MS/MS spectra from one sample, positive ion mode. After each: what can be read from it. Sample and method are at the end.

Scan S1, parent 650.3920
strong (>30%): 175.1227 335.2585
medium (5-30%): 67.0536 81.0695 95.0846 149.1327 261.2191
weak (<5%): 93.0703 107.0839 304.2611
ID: By mass alone: 149.1327 C11H17+, 95.0846 C7H11+, 81.0695 C6H9+, 67.0536 C5H7+. RT 8.5 min.

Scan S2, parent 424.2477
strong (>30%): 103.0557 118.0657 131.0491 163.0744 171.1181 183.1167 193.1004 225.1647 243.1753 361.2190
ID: Best ion formula, uncertain: C26H34NO4+. A better scan would help confirm this. Estimated probability 0.79. RT 8.5 min.
Peaks:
131.0491 = C9H7O+
163.0744 = C10H11O2+
183.1167 = C14H15+
193.1004 = C15H13+

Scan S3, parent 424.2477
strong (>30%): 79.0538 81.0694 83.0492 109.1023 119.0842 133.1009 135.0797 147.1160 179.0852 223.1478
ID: Best ion formula, uncertain: C26H34NO4+. A better scan would help confirm this. Estimated probability 0.79. RT 8.5 min.
Peaks:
79.0538 = C6H7+
81.0694 = C6H9+
83.0492 = C5H7O+
133.1009 = C10H13+
135.0797 = C9H11O+
147.1160 = C11H15+
179.0852 = C14H11+
223.1478 = C17H19+

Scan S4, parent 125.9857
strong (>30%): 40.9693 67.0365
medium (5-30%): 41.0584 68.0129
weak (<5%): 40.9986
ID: Reads as inorganic or metal-containing ion. A better scan would help confirm this. Estimated probability 0.78. RT 8.6 min.

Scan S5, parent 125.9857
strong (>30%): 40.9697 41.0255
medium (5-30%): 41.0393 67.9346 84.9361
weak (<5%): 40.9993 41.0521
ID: Reads as inorganic or metal-containing ion. A better scan would help confirm this. Estimated probability 0.78. RT 8.6 min.

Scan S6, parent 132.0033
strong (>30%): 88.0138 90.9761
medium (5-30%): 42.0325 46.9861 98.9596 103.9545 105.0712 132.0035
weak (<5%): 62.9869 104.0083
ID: Reads as inorganic or metal-containing ion. A better scan would help confirm this. Estimated probability 0.78. RT 8.6 min.

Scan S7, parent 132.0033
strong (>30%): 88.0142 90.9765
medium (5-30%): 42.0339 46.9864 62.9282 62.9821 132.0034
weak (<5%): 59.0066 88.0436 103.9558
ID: Reads as inorganic or metal-containing ion. A better scan would help confirm this. Estimated probability 0.78. RT 8.6 min.

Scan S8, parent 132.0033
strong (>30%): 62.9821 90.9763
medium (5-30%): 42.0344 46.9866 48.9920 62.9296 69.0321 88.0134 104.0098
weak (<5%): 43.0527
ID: Reads as inorganic or metal-containing ion. Estimated probability 0.80. RT 8.6 min.

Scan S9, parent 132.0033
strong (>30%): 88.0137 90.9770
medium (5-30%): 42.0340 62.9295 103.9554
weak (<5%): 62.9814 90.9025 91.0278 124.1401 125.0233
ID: Reads as inorganic or metal-containing ion. A better scan would help confirm this. Estimated probability 0.78. RT 8.6 min.

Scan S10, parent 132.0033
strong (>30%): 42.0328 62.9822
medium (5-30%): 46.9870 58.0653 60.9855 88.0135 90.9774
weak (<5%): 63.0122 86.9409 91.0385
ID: Reads as inorganic or metal-containing ion. Estimated probability 0.80. RT 8.6 min.

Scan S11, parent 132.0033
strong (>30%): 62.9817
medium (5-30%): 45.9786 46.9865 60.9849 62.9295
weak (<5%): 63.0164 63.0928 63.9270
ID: Reads as inorganic or metal-containing ion. Estimated probability 0.80. RT 8.6 min.

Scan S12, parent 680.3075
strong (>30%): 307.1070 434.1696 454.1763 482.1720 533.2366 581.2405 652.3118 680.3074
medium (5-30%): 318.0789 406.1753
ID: Best ion formula, uncertain: C38H42N5O7+. Estimated probability 0.55. RT 8.6 min.
Peaks:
307.1070 = C18H15N2O3+
406.1753 = C23H24N3O4+
434.1696 = C24H24N3O5+
482.1720 = C28H24N3O5+
533.2366 = C29H33N4O6+
652.3118 = C37H42N5O6+ (CO lost)
680.3074 = C38H42N5O7+ precursor

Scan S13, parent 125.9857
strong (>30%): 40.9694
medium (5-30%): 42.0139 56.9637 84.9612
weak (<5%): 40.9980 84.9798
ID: Reads as inorganic or metal-containing ion. Estimated probability 0.80. RT 8.7 min.

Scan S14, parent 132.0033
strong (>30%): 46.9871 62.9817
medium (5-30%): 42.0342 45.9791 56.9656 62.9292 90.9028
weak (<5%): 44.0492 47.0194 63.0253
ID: Reads as inorganic or metal-containing ion. Estimated probability 0.80. RT 8.7 min.

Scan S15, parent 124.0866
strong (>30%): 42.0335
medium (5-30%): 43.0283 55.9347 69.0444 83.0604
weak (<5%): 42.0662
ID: Likely formula C6H9N3 ([M+H]+, ion C6H10N3+). Estimated probability 0.81. RT 8.7 min.
Peaks:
42.0335 = C2H4N+ (C4H6N2 lost)
69.0444 = C3H5N2+ (C3H5N lost)
83.0604 = C4H7N2+ (C2H3N lost)
Chance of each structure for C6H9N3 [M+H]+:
0.18 2,4,6-trimethyl-1,3,5-triazine, Cc1nc(C)nc(C)n1
0.82 something else

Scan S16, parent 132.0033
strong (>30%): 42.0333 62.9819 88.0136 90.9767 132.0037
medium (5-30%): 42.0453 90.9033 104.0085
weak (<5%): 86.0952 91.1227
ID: Reads as inorganic or metal-containing ion. A better scan would help confirm this. Estimated probability 0.78. RT 8.7 min.

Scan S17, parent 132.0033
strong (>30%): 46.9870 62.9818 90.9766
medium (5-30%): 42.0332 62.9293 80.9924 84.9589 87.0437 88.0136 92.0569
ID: Reads as inorganic or metal-containing ion. Estimated probability 0.80. RT 8.7 min.

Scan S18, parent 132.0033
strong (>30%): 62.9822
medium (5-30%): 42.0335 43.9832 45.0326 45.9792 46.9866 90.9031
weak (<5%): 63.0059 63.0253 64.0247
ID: Reads as inorganic or metal-containing ion. Estimated probability 0.80. RT 8.7 min.

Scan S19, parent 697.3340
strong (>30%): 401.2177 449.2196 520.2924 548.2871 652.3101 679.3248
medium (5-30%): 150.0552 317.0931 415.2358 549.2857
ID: Losses from the precursor: H2O to 679.3248, CH3NO to 652.3101. Formula candidates: C37H49N2O11+ (score 0.32, explains 90%). RT 8.7 min.

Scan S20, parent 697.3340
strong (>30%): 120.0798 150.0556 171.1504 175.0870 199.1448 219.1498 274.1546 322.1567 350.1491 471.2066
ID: By mass alone: 120.0798 C8H10N+. RT 8.7 min.

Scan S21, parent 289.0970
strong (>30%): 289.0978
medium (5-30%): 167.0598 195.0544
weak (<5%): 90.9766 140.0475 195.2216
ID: Likely formula C18H12N2O2 ([M+H]+, ion C18H13N2O2+). Estimated probability 0.89. RT 8.7 min.
Peaks:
167.0598 = C11H7N2+
195.0544 = C12H7N2O+ (C6H6O lost)
289.0978 = C18H13N2O2+ precursor
Chance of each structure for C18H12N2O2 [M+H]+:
0.27 Eudistomin y1, O=C(c1ccc(O)cc1)c1nccc2c1[nH]c1ccccc12
0.08 phenyl 9H-pyrido[3,4-b]indole-3-carboxylate, O=C(Oc1ccccc1)c1cc2c(cn1)[nH]c1ccccc12
0.06 phenyl 2-cyano-2-(1H-quinolin-2-ylidene)acetate, N#CC(C(=O)Oc1ccccc1)=C1C=Cc2ccccc2N1
0.59 something else

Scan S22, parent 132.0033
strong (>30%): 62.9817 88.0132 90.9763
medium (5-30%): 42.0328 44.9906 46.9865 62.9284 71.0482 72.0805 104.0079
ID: Reads as inorganic or metal-containing ion. A better scan would help confirm this. Estimated probability 0.78. RT 8.8 min.

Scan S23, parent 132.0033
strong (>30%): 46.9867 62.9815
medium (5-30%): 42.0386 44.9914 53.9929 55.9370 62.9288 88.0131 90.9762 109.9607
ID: Reads as inorganic or metal-containing ion. Estimated probability 0.80. RT 8.8 min.

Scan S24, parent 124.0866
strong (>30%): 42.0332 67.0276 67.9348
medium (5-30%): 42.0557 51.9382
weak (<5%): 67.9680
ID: Ion formula C6H10N3+; adduct and structure open. A better scan would help confirm this. RT 8.8 min.

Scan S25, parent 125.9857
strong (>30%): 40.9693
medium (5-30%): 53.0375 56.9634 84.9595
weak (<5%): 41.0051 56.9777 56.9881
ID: Reads as inorganic or metal-containing ion. Estimated probability 0.80. RT 8.8 min.

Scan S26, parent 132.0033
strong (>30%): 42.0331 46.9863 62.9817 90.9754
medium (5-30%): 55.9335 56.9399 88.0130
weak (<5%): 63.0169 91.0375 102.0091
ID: Reads as inorganic or metal-containing ion. Estimated probability 0.80. RT 8.8 min.

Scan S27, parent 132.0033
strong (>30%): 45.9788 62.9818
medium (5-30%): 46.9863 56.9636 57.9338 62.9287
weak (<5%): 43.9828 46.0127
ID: Reads as inorganic or metal-containing ion. Estimated probability 0.80. RT 8.8 min.

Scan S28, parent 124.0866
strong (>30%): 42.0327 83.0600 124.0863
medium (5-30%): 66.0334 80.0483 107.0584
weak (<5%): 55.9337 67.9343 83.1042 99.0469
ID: Ion formula C6H10N3+; adduct and structure open. A better scan would help confirm this. Estimated probability 0.96. RT 8.9 min.
Peaks:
66.0334 = C4H4N+ (C2H6N2 lost)
80.0483 = C5H6N+ (CH4N2 lost)
83.0600 = C4H7N2+ (C2H3N lost)
124.0863 = C6H10N3+ precursor

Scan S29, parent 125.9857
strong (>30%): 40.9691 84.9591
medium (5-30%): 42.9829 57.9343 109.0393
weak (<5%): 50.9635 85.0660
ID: Reads as inorganic or metal-containing ion. A better scan would help confirm this. Estimated probability 0.73. RT 8.9 min.

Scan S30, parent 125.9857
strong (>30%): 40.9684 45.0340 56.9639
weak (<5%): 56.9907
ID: Reads as inorganic or metal-containing ion. Estimated probability 0.65. RT 8.9 min.

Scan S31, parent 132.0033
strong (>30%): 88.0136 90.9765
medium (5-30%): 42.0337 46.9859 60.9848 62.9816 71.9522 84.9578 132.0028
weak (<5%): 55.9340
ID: Reads as salt cluster ion (C3H4NO2Na2+). A better scan would help confirm this. Estimated probability 0.95. RT 8.9 min.

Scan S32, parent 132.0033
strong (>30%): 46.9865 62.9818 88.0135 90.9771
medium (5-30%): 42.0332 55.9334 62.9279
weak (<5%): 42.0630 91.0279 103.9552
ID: Reads as inorganic or metal-containing ion. Estimated probability 0.80. RT 8.9 min.

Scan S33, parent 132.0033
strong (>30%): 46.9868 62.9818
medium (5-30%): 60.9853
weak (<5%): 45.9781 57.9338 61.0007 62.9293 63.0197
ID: Reads as inorganic or metal-containing ion. Estimated probability 0.80. RT 8.9 min.

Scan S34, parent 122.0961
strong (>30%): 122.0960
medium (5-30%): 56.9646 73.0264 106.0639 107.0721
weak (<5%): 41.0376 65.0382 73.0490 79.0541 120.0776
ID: [M+H]+ of C8H11N; best candidate, uncertain: N,N-Dimethylaniline, CN(C)c1ccccc1. Likely class: Organonitrogen compounds. Estimated probability 0.62. RT 8.9 min.
Peaks:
41.0376 = C3H5+ (C5H7N lost)
65.0382 = C5H5+ (C3H7N lost)
79.0541 = C6H7+ (C2H5N lost)
106.0639 = C7H8N+ (CH4 lost)
107.0721 = C7H9N+•
122.0960 = C8H12N+ precursor
Chance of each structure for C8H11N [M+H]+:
0.62 N,N-Dimethylaniline, CN(C)c1ccccc1
0.06 2,4,6-Trimethylpyridine, Cc1cc(C)nc(C)c1
0.04 2-Ethyl-5-methylpyridine, CCc1ccc(C)cn1
0.28 something else

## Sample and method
Organism or sample type: Aspergillus section Flavi
Instrument: Agilent Quadrupole Time-of-Flight LC/MS
Study design: Twenty-eight Aspergillus section Flavi species, one representative strain each, were grown on CYA agar and extracted to compare their secondary metabolite profiles. LC-MS/MS with molecular networking and in-house dereplication was used to map chemodiversity against taxonomy.
Material: agar culture plugs
Extract: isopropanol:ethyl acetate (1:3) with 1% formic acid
Medium: Czapek yeast agar (CYA)
Time: 7 days
Title: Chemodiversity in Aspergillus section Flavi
